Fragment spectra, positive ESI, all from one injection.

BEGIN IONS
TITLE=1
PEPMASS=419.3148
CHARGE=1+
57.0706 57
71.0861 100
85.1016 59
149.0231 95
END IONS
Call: Likely formula C26H42O4 ([M+H]+, ion C26H43O4+). Observed at 0.5 min.
Annotated peaks: 57.0706 C4H9+; 71.0861 C5H11+; 85.1016 C6H13+; 149.0231 C8H5O3+
Ranked candidates for C26H42O4 [M+H]+: Diisononyl phthalate, CC(C)CCCCCCOC(=O)c1ccccc1C(=O)OCCCCCCC(C)C 0.30; Bis(3,5,5-trimethylhexyl) phthalate, CC(CCOC(=O)c1ccccc1C(=O)OCCC(C)CC(C)(C)C)CC(C)(C)C 0.05; bis(2,4-dimethylheptyl) benzene-1,2-dicarboxylate, CCCC(C)CC(C)COC(=O)c1ccccc1C(=O)OCC(C)CC(C)CCC 0.03; not listed 0.62

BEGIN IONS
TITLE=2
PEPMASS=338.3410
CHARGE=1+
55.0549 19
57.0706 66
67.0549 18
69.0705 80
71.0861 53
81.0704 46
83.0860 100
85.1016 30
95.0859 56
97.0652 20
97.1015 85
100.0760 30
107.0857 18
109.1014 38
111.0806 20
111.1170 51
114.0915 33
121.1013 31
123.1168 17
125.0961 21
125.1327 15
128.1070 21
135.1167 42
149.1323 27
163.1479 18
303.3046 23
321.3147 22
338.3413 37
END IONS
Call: Likely formula C22H43NO ([M+H]+, ion C22H44NO+). Observed at 0.5 min.
Annotated peaks: 55.0549 C4H7+; 57.0706 C4H9+; 67.0549 C5H7+; 69.0705 C5H9+; 71.0861 C5H11+; 81.0704 C6H9+; 83.0860 C6H11+; 85.1016 C6H13+; 95.0859 C7H11+; 97.0652 C6H9O+; 97.1015 C7H13+; 100.0760 C5H10NO+; 107.0857 C8H11+; 109.1014 C8H13+; 111.0806 C7H11O+; 111.1170 C8H15+; 114.0915 C6H12NO+; 121.1013 C9H13+; 123.1168 C9H15+; 125.0961 C8H13O+; 125.1327 C9H17+; 128.1070 C7H14NO+; 135.1167 C10H15+; 149.1323 C11H17+; 163.1479 C12H19+; 303.3046 C22H39+ loss of H2O + NH3; 321.3147 C22H41O+ loss of NH3; 338.3413 precursor

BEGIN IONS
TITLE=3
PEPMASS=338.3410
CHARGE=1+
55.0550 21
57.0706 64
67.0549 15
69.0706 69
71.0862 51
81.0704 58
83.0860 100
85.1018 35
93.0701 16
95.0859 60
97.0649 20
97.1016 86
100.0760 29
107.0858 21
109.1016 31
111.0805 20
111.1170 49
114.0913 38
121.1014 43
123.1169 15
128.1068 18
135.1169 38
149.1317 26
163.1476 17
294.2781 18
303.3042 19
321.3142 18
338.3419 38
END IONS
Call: Likely formula C22H43NO ([M+H]+, ion C22H44NO+). Class: Fatty Acyls. Observed at 0.5 min.
Annotated peaks: 55.0550 C4H7+; 57.0706 C4H9+; 67.0549 C5H7+; 69.0706 C5H9+; 71.0862 C5H11+; 81.0704 C6H9+; 83.0860 C6H11+; 85.1018 C6H13+; 93.0701 C7H9+; 95.0859 C7H11+; 97.0649 C6H9O+; 97.1016 C7H13+; 100.0760 C5H10NO+; 107.0858 C8H11+; 109.1016 C8H13+; 111.0805 C7H11O+; 111.1170 C8H15+; 114.0913 C6H12NO+; 121.1014 C9H13+; 123.1169 C9H15+; 128.1068 C7H14NO+; 135.1169 C10H15+; 163.1476 C12H19+; 303.3042 C22H39+ loss of H2O + NH3; 338.3419 precursor

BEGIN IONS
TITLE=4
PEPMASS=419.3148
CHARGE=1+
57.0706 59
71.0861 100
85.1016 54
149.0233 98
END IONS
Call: Likely formula C26H42O4 ([M+H]+, ion C26H43O4+). Observed at 0.5 min.
Annotated peaks: 57.0706 C4H9+; 71.0861 C5H11+; 85.1016 C6H13+; 149.0233 C8H5O3+
Ranked candidates for C26H42O4 [M+H]+: Diisononyl phthalate, CC(C)CCCCCCOC(=O)c1ccccc1C(=O)OCCCCCCC(C)C 0.30; Bis(3,5,5-trimethylhexyl) phthalate, CC(CCOC(=O)c1ccccc1C(=O)OCCC(C)CC(C)(C)C)CC(C)(C)C 0.05; bis(2,4-dimethylheptyl) benzene-1,2-dicarboxylate, CCCC(C)CC(C)COC(=O)c1ccccc1C(=O)OCC(C)CC(C)CCC 0.03; not listed 0.62

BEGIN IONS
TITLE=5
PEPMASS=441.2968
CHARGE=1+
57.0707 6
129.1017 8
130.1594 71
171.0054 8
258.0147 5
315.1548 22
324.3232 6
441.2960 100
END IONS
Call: By mass alone: 130.1594 C8H20N+, 57.0707 C4H9+. Observed at 0.5 min.

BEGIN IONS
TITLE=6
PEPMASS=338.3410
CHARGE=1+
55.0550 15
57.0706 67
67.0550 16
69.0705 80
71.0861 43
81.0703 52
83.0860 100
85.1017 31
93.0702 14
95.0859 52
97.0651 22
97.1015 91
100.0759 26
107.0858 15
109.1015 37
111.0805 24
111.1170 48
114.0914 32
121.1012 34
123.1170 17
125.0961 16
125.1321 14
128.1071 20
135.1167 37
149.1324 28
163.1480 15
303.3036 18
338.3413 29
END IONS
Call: Likely formula C22H43NO ([M+H]+, ion C22H44NO+). Observed at 0.5 min.
Annotated peaks: 55.0550 C4H7+; 57.0706 C4H9+; 67.0550 C5H7+; 69.0705 C5H9+; 71.0861 C5H11+; 81.0703 C6H9+; 83.0860 C6H11+; 85.1017 C6H13+; 93.0702 C7H9+; 95.0859 C7H11+; 97.0651 C6H9O+; 97.1015 C7H13+; 100.0759 C5H10NO+; 107.0858 C8H11+; 109.1015 C8H13+; 111.0805 C7H11O+; 111.1170 C8H15+; 114.0914 C6H12NO+; 121.1012 C9H13+; 123.1170 C9H15+; 125.0961 C8H13O+; 125.1321 C9H17+; 128.1071 C7H14NO+; 135.1167 C10H15+; 149.1324 C11H17+; 163.1480 C12H19+; 338.3413 precursor

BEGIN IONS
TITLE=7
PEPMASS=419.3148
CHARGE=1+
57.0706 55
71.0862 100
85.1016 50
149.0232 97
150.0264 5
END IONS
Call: Likely formula C26H42O4 ([M+H]+, ion C26H43O4+). Observed at 0.5 min.
Annotated peaks: 57.0706 C4H9+; 71.0862 C5H11+; 85.1016 C6H13+; 149.0232 C8H5O3+
Ranked candidates for C26H42O4 [M+H]+: Diisononyl phthalate, CC(C)CCCCCCOC(=O)c1ccccc1C(=O)OCCCCCCC(C)C 0.30; Bis(3,5,5-trimethylhexyl) phthalate, CC(CCOC(=O)c1ccccc1C(=O)OCCC(C)CC(C)(C)C)CC(C)(C)C 0.05; bis(2,4-dimethylheptyl) benzene-1,2-dicarboxylate, CCCC(C)CC(C)COC(=O)c1ccccc1C(=O)OCC(C)CC(C)CCC 0.03; not listed 0.62

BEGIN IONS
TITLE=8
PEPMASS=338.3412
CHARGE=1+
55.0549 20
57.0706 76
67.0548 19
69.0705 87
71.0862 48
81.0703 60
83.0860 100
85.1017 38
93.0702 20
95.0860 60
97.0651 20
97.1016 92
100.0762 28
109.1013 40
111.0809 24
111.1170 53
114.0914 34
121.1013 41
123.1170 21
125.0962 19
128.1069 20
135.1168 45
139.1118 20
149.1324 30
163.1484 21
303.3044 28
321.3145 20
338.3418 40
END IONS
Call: Likely formula C22H43NO ([M+H]+, ion C22H44NO+). Class: Fatty Acyls. Observed at 0.5 min.
Annotated peaks: 55.0549 C4H7+; 57.0706 C4H9+; 67.0548 C5H7+; 69.0705 C5H9+; 71.0862 C5H11+; 81.0703 C6H9+; 83.0860 C6H11+; 85.1017 C6H13+; 93.0702 C7H9+; 95.0860 C7H11+; 97.0651 C6H9O+; 97.1016 C7H13+; 100.0762 C5H10NO+; 109.1013 C8H13+; 111.0809 C7H11O+; 111.1170 C8H15+; 114.0914 C6H12NO+; 121.1013 C9H13+; 123.1170 C9H15+; 125.0962 C8H13O+; 128.1069 C7H14NO+; 135.1168 C10H15+; 139.1118 C9H15O+; 149.1324 C11H17+; 163.1484 C12H19+; 303.3044 C22H39+ loss of H2O + NH3; 321.3145 C22H41O+ loss of NH3; 338.3418 precursor

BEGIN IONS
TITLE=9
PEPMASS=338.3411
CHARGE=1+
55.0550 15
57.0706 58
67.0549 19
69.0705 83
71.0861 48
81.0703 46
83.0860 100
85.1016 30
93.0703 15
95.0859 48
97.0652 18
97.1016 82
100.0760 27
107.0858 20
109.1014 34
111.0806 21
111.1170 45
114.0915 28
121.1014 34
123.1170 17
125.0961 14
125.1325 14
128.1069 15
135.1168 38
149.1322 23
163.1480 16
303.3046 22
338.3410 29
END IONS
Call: Likely formula C22H43NO ([M+H]+, ion C22H44NO+). Observed at 0.6 min.
Annotated peaks: 55.0550 C4H7+; 57.0706 C4H9+; 67.0549 C5H7+; 69.0705 C5H9+; 71.0861 C5H11+; 81.0703 C6H9+; 83.0860 C6H11+; 85.1016 C6H13+; 93.0703 C7H9+; 95.0859 C7H11+; 97.0652 C6H9O+; 97.1016 C7H13+; 100.0760 C5H10NO+; 107.0858 C8H11+; 109.1014 C8H13+; 111.0806 C7H11O+; 111.1170 C8H15+; 114.0915 C6H12NO+; 121.1014 C9H13+; 123.1170 C9H15+; 125.0961 C8H13O+; 125.1325 C9H17+; 128.1069 C7H14NO+; 135.1168 C10H15+; 149.1322 C11H17+; 163.1480 C12H19+; 303.3046 C22H39+ loss of H2O + NH3; 338.3410 precursor

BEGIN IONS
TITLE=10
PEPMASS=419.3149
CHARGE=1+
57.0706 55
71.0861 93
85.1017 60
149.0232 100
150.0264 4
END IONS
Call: Likely formula C26H42O4 ([M+H]+, ion C26H43O4+). Observed at 0.6 min.
Annotated peaks: 57.0706 C4H9+; 71.0861 C5H11+; 85.1017 C6H13+; 149.0232 C8H5O3+
Ranked candidates for C26H42O4 [M+H]+: Diisononyl phthalate, CC(C)CCCCCCOC(=O)c1ccccc1C(=O)OCCCCCCC(C)C 0.30; Bis(3,5,5-trimethylhexyl) phthalate, CC(CCOC(=O)c1ccccc1C(=O)OCCC(C)CC(C)(C)C)CC(C)(C)C 0.05; bis(2,4-dimethylheptyl) benzene-1,2-dicarboxylate, CCCC(C)CC(C)COC(=O)c1ccccc1C(=O)OCC(C)CC(C)CCC 0.03; not listed 0.62

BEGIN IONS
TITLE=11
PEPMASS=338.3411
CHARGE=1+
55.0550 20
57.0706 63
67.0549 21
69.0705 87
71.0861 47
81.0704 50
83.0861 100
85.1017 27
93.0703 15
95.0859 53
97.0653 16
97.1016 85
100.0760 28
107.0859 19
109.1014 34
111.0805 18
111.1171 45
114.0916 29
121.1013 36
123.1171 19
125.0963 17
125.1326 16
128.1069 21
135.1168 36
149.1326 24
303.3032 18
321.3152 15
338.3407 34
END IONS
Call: Likely formula C22H43NO ([M+H]+, ion C22H44NO+). Class: Fatty Acyls. Observed at 0.6 min.
Annotated peaks: 55.0550 C4H7+; 57.0706 C4H9+; 67.0549 C5H7+; 69.0705 C5H9+; 71.0861 C5H11+; 81.0704 C6H9+; 83.0861 C6H11+; 85.1017 C6H13+; 93.0703 C7H9+; 95.0859 C7H11+; 97.0653 C6H9O+; 97.1016 C7H13+; 100.0760 C5H10NO+; 107.0859 C8H11+; 109.1014 C8H13+; 111.0805 C7H11O+; 111.1171 C8H15+; 114.0916 C6H12NO+; 121.1013 C9H13+; 123.1171 C9H15+; 125.0963 C8H13O+; 125.1326 C9H17+; 128.1069 C7H14NO+; 135.1168 C10H15+; 149.1326 C11H17+; 321.3152 C22H41O+ loss of NH3; 338.3407 precursor

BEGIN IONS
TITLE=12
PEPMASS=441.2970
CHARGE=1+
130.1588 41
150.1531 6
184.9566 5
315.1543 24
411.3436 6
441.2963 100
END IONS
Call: Ion formula probably C26H42NaO4+. Observed at 0.6 min.

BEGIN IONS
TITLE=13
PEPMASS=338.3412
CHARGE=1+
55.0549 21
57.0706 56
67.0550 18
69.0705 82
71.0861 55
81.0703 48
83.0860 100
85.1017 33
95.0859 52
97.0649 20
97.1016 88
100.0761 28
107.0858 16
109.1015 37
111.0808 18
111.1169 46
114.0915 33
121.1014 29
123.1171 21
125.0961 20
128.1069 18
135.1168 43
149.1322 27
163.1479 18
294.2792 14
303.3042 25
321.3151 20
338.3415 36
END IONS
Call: Likely formula C22H43NO ([M+H]+, ion C22H44NO+). Observed at 0.6 min.
Annotated peaks: 55.0549 C4H7+; 57.0706 C4H9+; 67.0550 C5H7+; 69.0705 C5H9+; 71.0861 C5H11+; 81.0703 C6H9+; 83.0860 C6H11+; 85.1017 C6H13+; 95.0859 C7H11+; 97.0649 C6H9O+; 97.1016 C7H13+; 100.0761 C5H10NO+; 107.0858 C8H11+; 109.1015 C8H13+; 111.0808 C7H11O+; 111.1169 C8H15+; 114.0915 C6H12NO+; 121.1014 C9H13+; 123.1171 C9H15+; 125.0961 C8H13O+; 128.1069 C7H14NO+; 135.1168 C10H15+; 149.1322 C11H17+; 163.1479 C12H19+; 294.2792 C19H36NO+ loss of C3H8; 303.3042 C22H39+ loss of H2O + NH3; 321.3151 C22H41O+ loss of NH3; 338.3415 precursor

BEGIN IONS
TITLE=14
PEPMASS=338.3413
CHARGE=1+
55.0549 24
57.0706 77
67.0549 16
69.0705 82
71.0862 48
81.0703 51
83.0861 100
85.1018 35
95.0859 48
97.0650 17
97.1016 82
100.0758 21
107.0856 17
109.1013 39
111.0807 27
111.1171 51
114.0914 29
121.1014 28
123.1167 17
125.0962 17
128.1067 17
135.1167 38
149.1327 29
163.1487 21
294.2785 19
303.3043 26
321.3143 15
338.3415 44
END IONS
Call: Likely formula C22H43NO ([M+H]+, ion C22H44NO+). Observed at 0.6 min.
Annotated peaks: 55.0549 C4H7+; 57.0706 C4H9+; 67.0549 C5H7+; 69.0705 C5H9+; 71.0862 C5H11+; 81.0703 C6H9+; 83.0861 C6H11+; 85.1018 C6H13+; 95.0859 C7H11+; 97.0650 C6H9O+; 97.1016 C7H13+; 100.0758 C5H10NO+; 107.0856 C8H11+; 109.1013 C8H13+; 111.0807 C7H11O+; 111.1171 C8H15+; 114.0914 C6H12NO+; 121.1014 C9H13+; 123.1167 C9H15+; 125.0962 C8H13O+; 128.1067 C7H14NO+; 135.1167 C10H15+; 149.1327 C11H17+; 163.1487 C12H19+; 294.2785 C19H36NO+ loss of C3H8; 303.3043 C22H39+ loss of H2O + NH3; 338.3415 precursor

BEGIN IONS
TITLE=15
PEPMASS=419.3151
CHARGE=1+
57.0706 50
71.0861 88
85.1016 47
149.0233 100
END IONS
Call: Likely formula C26H42O4 ([M+H]+, ion C26H43O4+). Observed at 0.6 min.
Annotated peaks: 57.0706 C4H9+; 71.0861 C5H11+; 85.1016 C6H13+; 149.0233 C8H5O3+
Ranked candidates for C26H42O4 [M+H]+: Diisononyl phthalate, CC(C)CCCCCCOC(=O)c1ccccc1C(=O)OCCCCCCC(C)C 0.30; Bis(3,5,5-trimethylhexyl) phthalate, CC(CCOC(=O)c1ccccc1C(=O)OCCC(C)CC(C)(C)C)CC(C)(C)C 0.05; bis(2,4-dimethylheptyl) benzene-1,2-dicarboxylate, CCCC(C)CC(C)COC(=O)c1ccccc1C(=O)OCC(C)CC(C)CCC 0.03; not listed 0.62

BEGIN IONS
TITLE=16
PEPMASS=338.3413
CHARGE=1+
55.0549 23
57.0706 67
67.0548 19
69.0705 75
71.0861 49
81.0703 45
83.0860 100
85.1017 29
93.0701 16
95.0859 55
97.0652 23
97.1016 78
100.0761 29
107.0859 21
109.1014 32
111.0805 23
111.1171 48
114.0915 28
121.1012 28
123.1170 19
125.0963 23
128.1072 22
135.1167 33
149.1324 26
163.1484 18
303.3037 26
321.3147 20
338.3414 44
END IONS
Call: Likely formula C22H43NO ([M+H]+, ion C22H44NO+). Class: Fatty Acyls. Observed at 0.6 min.
Annotated peaks: 55.0549 C4H7+; 57.0706 C4H9+; 67.0548 C5H7+; 69.0705 C5H9+; 71.0861 C5H11+; 81.0703 C6H9+; 83.0860 C6H11+; 85.1017 C6H13+; 93.0701 C7H9+; 95.0859 C7H11+; 97.0652 C6H9O+; 97.1016 C7H13+; 100.0761 C5H10NO+; 107.0859 C8H11+; 109.1014 C8H13+; 111.0805 C7H11O+; 111.1171 C8H15+; 114.0915 C6H12NO+; 121.1012 C9H13+; 123.1170 C9H15+; 125.0963 C8H13O+; 128.1072 C7H14NO+; 135.1167 C10H15+; 149.1324 C11H17+; 163.1484 C12H19+; 321.3147 C22H41O+ loss of NH3; 338.3414 precursor

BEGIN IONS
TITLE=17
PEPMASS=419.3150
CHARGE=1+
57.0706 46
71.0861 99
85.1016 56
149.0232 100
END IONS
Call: Likely formula C26H42O4 ([M+H]+, ion C26H43O4+). Class: Benzene and substituted derivatives. Observed at 0.7 min.
Annotated peaks: 57.0706 C4H9+; 71.0861 C5H11+; 85.1016 C6H13+; 149.0232 C8H5O3+
Ranked candidates for C26H42O4 [M+H]+: Diisononyl phthalate, CC(C)CCCCCCOC(=O)c1ccccc1C(=O)OCCCCCCC(C)C 0.30; Bis(3,5,5-trimethylhexyl) phthalate, CC(CCOC(=O)c1ccccc1C(=O)OCCC(C)CC(C)(C)C)CC(C)(C)C 0.05; bis(2,4-dimethylheptyl) benzene-1,2-dicarboxylate, CCCC(C)CC(C)COC(=O)c1ccccc1C(=O)OCC(C)CC(C)CCC 0.03; not listed 0.62

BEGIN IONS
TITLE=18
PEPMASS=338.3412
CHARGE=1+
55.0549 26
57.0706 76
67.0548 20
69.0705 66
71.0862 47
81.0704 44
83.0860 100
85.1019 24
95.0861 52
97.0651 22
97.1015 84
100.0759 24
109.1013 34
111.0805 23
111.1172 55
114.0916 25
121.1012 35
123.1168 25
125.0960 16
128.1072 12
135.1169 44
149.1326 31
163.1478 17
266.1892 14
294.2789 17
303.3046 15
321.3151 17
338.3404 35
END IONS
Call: Likely formula C22H43NO ([M+H]+, ion C22H44NO+). Class: Fatty Acyls. Observed at 0.7 min.
Annotated peaks: 55.0549 C4H7+; 57.0706 C4H9+; 67.0548 C5H7+; 69.0705 C5H9+; 71.0862 C5H11+; 81.0704 C6H9+; 83.0860 C6H11+; 85.1019 C6H13+; 95.0861 C7H11+; 97.0651 C6H9O+; 97.1015 C7H13+; 100.0759 C5H10NO+; 109.1013 C8H13+; 111.0805 C7H11O+; 111.1172 C8H15+; 114.0916 C6H12NO+; 121.1012 C9H13+; 123.1168 C9H15+; 125.0960 C8H13O+; 128.1072 C7H14NO+; 135.1169 C10H15+; 149.1326 C11H17+; 163.1478 C12H19+; 294.2789 C19H36NO+ loss of C3H8; 303.3046 C22H39+ loss of H2O + NH3; 321.3151 C22H41O+ loss of NH3; 338.3404 precursor

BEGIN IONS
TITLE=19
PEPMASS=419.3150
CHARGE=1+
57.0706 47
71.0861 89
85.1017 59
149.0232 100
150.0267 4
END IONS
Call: Likely formula C26H42O4 ([M+H]+, ion C26H43O4+). Observed at 0.7 min.
Annotated peaks: 57.0706 C4H9+; 71.0861 C5H11+; 85.1017 C6H13+; 149.0232 C8H5O3+
Ranked candidates for C26H42O4 [M+H]+: Diisononyl phthalate, CC(C)CCCCCCOC(=O)c1ccccc1C(=O)OCCCCCCC(C)C 0.30; Bis(3,5,5-trimethylhexyl) phthalate, CC(CCOC(=O)c1ccccc1C(=O)OCCC(C)CC(C)(C)C)CC(C)(C)C 0.05; bis(2,4-dimethylheptyl) benzene-1,2-dicarboxylate, CCCC(C)CC(C)COC(=O)c1ccccc1C(=O)OCC(C)CC(C)CCC 0.03; not listed 0.62

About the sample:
Source given for the study: environmental samples
Sample metadata: method: carboxylic derivatization
Data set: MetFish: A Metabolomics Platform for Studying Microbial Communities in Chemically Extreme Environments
